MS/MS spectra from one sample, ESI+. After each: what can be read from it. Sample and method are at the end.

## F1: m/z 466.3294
strong (>30%): 327.289 292.300 [C20H38N+]
medium (5-30%): 155.011 [C3H8O5P+] 98.985 [H4O4P+] 328.292 296.295 [C19H38NO+] 310.312 [C20H40NO+] 313.274 [C19H37O3+] 293.302 173.021 [C3H10O6P+]
Annotation: Ion formula C23H49NO6P+; adduct and structure open. Class: Glycerophospholipids. Estimated probability 1.00. Retention 6.7 min.

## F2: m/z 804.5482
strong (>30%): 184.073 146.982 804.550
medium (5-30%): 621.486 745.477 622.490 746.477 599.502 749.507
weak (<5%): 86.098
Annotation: Ion formula C44H80NNaO8P+; adduct and structure open. Retention 8.4 min.

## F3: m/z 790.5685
strong (>30%): 184.073
medium (5-30%): 731.497 790.570 [C44H82NNaO7P+ precursor] 732.502 146.982 [C2H5NaO4P+] 185.076 607.504
Annotation: Best ion formula, uncertain: C44H82NNaO7P+. Class: Glycerophospholipids. Estimated probability 0.74. Retention 8.4 min.

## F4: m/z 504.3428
strong (>30%): 313.273 [C19H37O3+] 195.003 [C3H9NaO6P+] 443.254 445.269 [C21H43NaO6P+ loss of C3H9N] 459.251 339.290 [C21H39O3+] 176.994 [C3H7NaO5P+]
medium (5-30%): 104.108 [C5H14NO+] 415.223 314.278
Annotation: A weak lead: LPC O-16:0, C24H52NO6P, [M+Na]+. Estimated probability 0.61. Retention 6.7 min.

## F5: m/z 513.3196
strong (>30%): 341.305 [C21H41O3+]
medium (5-30%): 342.308 155.011 [C3H8O5P+] 173.022 [C3H10O6P+] 98.986 [H4O4P+]
Annotation: Probably LPG 18:0, C24H49O9P, as [M+H]+. A better scan would help confirm this. Estimated probability 0.75. Retention 7.3 min.

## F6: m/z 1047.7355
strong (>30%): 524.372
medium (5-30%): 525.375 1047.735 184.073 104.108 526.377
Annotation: Ion formula C52H109N2O14P2+; adduct and structure open. Much of the strong signal is not assigned to this ion. Retention 7.1 min.

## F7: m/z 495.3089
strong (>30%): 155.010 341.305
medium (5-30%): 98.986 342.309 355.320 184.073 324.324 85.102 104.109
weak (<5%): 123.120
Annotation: Ion formula C24H48O8P+; adduct and structure open. Another ion of the same compound would help confirm this. Retention 7.3 min.

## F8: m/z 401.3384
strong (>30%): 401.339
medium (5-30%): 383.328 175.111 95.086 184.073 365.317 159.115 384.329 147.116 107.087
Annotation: Neutral losses: H2O to 383.328. Small ions: 95.086 C7H11+. Retention 8.8 min.

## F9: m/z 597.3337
strong (>30%): 499.357 [C27H51N2O4S+ loss of H3PO4] 261.127
medium (5-30%): 500.359 184.097 [C9H14NO3+] 359.103 262.131 159.060 [C6H11N2OS+] 175.053 501.359 243.117
Annotation: Tentatively hexadecanoyl-4'-phosphopantetheine, CCCCCCCCCCCCCCCC(=O)SCCNC(=O)CCNC(=O)C(O)C(C)(C)COP(=O)(O)O or a related isomer (C27H53N2O8PS, [M+H]+). Estimated probability 0.63. Retention 7.5 min.
Candidates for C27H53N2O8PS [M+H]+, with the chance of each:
63% hexadecanoyl-4'-phosphopantetheine, CCCCCCCCCCCCCCCC(=O)SCCNC(=O)CCNC(=O)C(O)C(C)(C)COP(=O)(O)O
37% other

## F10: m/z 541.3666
strong (>30%): 149.074 [C5H13N2OS+] 334.276 [C21H36NO2+]
medium (5-30%): 411.300 [C23H41NO5+•] 523.354 132.048 [C5H10NOS+] 261.127 184.073 292.266 [C19H34NO+] 412.307 263.234 [C13H31N2O3+]
Annotation: Ion C29H53N2O5S+, likely [M+H]+ of C29H52N2O5S; structure open. Class: Fatty Acyls. Estimated probability 0.88. Retention 7.7 min.
Candidates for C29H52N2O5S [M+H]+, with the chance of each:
21% CCCCCC=CCC=CCCCCCCCC(=O)SCCNC(=O)CCNC(=O)C(O)C(C)(C)CO (in silico)
79% other

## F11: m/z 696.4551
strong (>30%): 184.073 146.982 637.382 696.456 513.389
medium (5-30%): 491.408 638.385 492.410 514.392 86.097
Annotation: Neutral losses: C3H9N to 637.382. Small ions: 86.097 C5H12N+. Retention 8.6 min.

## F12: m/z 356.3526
strong (>30%): 356.352 [C22H46NO2+ precursor]
medium (5-30%): 338.342 [C22H44NO+ loss of H2O] 88.078
weak (<5%): 106.088 339.345 312.327 [C20H42NO+ loss of C2H4O] 97.101 [C7H13+] 69.073 107.092
Annotation: Tentatively n-oleyldiethanolamine, CCCCCCCCC=CCCCCCCCCN(CCO)CCO or a related isomer (C22H45NO2, [M+H]+). A better scan would help confirm this. Estimated probability 0.67. Retention 6.8 min.
Candidates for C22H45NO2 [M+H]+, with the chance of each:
67% n-oleyldiethanolamine, CCCCCCCCC=CCCCCCCCCN(CCO)CCO
33% other

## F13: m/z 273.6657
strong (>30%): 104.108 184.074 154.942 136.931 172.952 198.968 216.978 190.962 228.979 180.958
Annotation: Reads as inorganic or metal-containing ion. Estimated probability 0.80. Retention 6.7 min.

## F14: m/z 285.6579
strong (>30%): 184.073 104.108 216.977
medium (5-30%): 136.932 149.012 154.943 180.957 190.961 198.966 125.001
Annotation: Reads as inorganic or metal-containing ion. A better scan would help confirm this. Estimated probability 0.78. Retention 6.5 min.

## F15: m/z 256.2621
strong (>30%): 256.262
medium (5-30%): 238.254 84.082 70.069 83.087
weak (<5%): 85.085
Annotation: Not annotated. Retention 8.6 min.

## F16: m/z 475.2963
strong (>30%): 363.172 [C20H28O4P+] 307.110 [C16H20O4P+] 251.045
medium (5-30%): 308.113 364.176 252.049 365.179 419.239
Annotation: [M+H]+ of C28H43O4P; best candidate, uncertain: bis(2,4-ditert-butylphenyl) hydrogen phosphate, CC(C)(C)c1ccc(OP(=O)(O)Oc2ccc(C(C)(C)C)cc2C(C)(C)C)c(C(C)(C)C)c1. Class: Organic phosphoric acids and derivatives. A better scan would help confirm this. Estimated probability 0.53. Retention 7.9 min.
Candidates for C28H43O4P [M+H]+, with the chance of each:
53% bis(2,4-ditert-butylphenyl) hydrogen phosphate, CC(C)(C)c1ccc(OP(=O)(O)Oc2ccc(C(C)(C)C)cc2C(C)(C)C)c(C(C)(C)C)c1
47% other

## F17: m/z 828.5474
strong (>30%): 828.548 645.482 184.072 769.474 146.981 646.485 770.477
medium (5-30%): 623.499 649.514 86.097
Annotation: Neutral losses: C3H9N to 769.474. Small ions: 86.097 C5H12N+. Retention 8.7 min.

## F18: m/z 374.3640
strong (>30%): 374.363 [C22H48NO3+ precursor] 326.342 [C21H44NO+ loss of CH4O2]
medium (5-30%): 327.345 88.077 [C4H10NO+] 372.348 356.351 118.086 [C5H12NO2+]
weak (<5%): 122.081 145.101 356.262
Annotation: Tentatively N,N-bis(2-hydroxyethyl)octadecan-1-amine oxide, CCCCCCCCCCCCCCCCCC[N+]([O-])(CCO)CCO or a related isomer (C22H47NO3, [M+H]+). Class: Organonitrogen compounds. Estimated probability 0.63. Retention 7.1 min.
Candidates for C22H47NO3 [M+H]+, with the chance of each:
63% N,N-bis(2-hydroxyethyl)octadecan-1-amine oxide, CCCCCCCCCCCCCCCCCC[N+]([O-])(CCO)CCO
37% other

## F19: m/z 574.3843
strong (>30%): 515.310 [C25H49NaO7P+ loss of C3H9N]
medium (5-30%): 516.315 574.383 [C28H58NNaO7P+ precursor] 104.108 [C5H14NO+] 146.982 [C2H5NaO4P+] 571.374 369.338 [C23H45O3+] 570.867 438.433 184.074
Annotation: Ion C28H58NNaO7P+, likely [M+Na]+ of C28H58NO7P; structure open. Class: Glycerophospholipids. Estimated probability 0.95. Retention 7.7 min.

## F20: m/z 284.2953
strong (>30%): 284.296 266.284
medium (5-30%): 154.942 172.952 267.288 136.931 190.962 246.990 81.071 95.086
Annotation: Ion formula C18H38NO+; adduct and structure open. Retention 6.7 min.

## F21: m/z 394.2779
strong (>30%): 81.072 95.087 109.102 [C8H13+] 149.133 [C11H17+] 121.101 [C9H13+] 107.086 [C8H11+] 135.117 [C10H15+] 123.117 [C9H15+] 93.071 [C7H9+] 137.133 [C10H17+]
Annotation: Ion formula C23H40NO2S+; adduct and structure open. Class: Prenol lipids. Estimated probability 1.00. Retention 6.5 min.

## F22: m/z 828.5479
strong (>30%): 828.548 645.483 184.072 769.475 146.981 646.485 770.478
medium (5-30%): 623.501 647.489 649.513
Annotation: Neutral losses: C3H9N to 769.475. Retention 8.7 min.

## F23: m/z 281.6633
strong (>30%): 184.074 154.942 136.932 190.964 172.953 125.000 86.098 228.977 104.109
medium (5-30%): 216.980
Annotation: Reads as inorganic or metal-containing ion. Estimated probability 0.80. Retention 6.9 min.

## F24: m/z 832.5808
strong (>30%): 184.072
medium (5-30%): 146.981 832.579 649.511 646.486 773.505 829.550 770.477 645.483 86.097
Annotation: Best ion formula, uncertain: C48H83NO8P+. A better scan would help confirm this. Retention 8.8 min.

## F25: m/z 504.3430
strong (>30%): 445.270 [C21H43NaO6P+ loss of C3H9N] 459.248 443.254 195.003 [C3H9NaO6P+] 104.108 [C5H14NO+] 313.275 [C19H37O3+]
medium (5-30%): 339.290 446.273 504.344 [C24H52NNaO6P+ precursor] 176.993 [C3H7NaO5P+]
Annotation: Ion C24H52NNaO6P+, likely [M+Na]+ of C24H52NO6P; structure open. Class: Glycerophospholipids. Estimated probability 0.95. Retention 6.6 min.

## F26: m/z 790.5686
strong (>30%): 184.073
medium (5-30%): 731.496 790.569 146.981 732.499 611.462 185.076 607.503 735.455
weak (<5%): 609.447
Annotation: Best ion formula, uncertain: C44H82NNaO7P+. A better scan would help confirm this. Retention 8.5 min.

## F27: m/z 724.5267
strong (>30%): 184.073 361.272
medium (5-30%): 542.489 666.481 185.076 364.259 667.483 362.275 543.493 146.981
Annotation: Ion formula C41H75NO7P+; adduct and structure open. A better scan would help confirm this. Retention 8.4 min.

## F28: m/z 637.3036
strong (>30%): 184.073 581.238
medium (5-30%): 393.082 618.506 637.300 582.246 525.180 337.024 226.949
Annotation: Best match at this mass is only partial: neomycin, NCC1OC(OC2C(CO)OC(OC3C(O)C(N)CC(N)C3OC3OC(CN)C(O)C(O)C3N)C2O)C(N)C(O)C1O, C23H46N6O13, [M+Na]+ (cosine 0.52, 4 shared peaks). Retention 8.2 min.

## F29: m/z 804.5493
strong (>30%): 146.982 [C2H5NaO4P+] 184.073 804.550 [C44H80NNaO8P+ precursor] 621.484 745.476
medium (5-30%): 622.487 746.479 599.503 749.507 625.515
Annotation: A weak lead: PC 36:4, C44H80NO8P, [M+Na]+. Estimated probability 0.60. Retention 8.3 min.

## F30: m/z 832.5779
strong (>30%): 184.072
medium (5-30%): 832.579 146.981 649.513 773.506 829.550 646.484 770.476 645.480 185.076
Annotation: Best ion formula, uncertain: C46H82NNaO8P+. The selected precursor is its M+2 isotope peak. Estimated probability 0.63. Retention 8.8 min.

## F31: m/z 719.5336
strong (>30%): 578.514 [C36H68NO4+] 579.517
medium (5-30%): 184.073 580.522
Annotation: Best ion formula, uncertain: C38H76N2O8P+. Estimated probability 0.85. Retention 8.0 min.

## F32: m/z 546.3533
strong (>30%): 146.982 [C2H5NaO4P+] 341.305 [C21H41O3+] 487.280 [C23H45NaO7P+ loss of C3H9N] 546.353 [C26H54NNaO7P+ precursor]
medium (5-30%): 342.309 488.282 86.098 164.993 [C2H7NaO5P+] 104.108 [C5H14NO+]
weak (<5%): 240.099
Annotation: Probably LPC 18:0, C26H54NO7P, as [M+Na]+. Estimated probability 0.75. Retention 6.9 min.

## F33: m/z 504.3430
strong (>30%): 445.270 [C21H43NaO6P+ loss of C3H9N]
medium (5-30%): 459.249 446.273 104.108 [C5H14NO+] 504.344 [C24H52NNaO6P+ precursor] 339.290 146.982 [C2H5NaO4P+]
weak (<5%): 195.003 [C3H9NaO6P+] 460.252 86.098
Annotation: Ion C24H52NNaO6P+, likely [M+Na]+ of C24H52NO6P; structure open. Class: Glycerophospholipids. Estimated probability 0.99. Retention 6.6 min.

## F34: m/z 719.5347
strong (>30%): 184.073 578.515 [C36H68NO4+] 579.518
medium (5-30%): 558.486 560.503 576.499 575.504 580.520 542.490 559.493
Annotation: Best ion formula, uncertain: C38H76N2O8P+. Estimated probability 0.85. Retention 7.8 min.

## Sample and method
Source given for the study: Mus musculus
Mass spectrometer: impact
Study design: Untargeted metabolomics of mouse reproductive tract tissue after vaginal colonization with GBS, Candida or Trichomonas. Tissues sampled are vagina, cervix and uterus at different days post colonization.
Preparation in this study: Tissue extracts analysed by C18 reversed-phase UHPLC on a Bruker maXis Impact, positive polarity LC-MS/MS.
Method: C18 RP-UHPLC positive maXis Impact
Tags: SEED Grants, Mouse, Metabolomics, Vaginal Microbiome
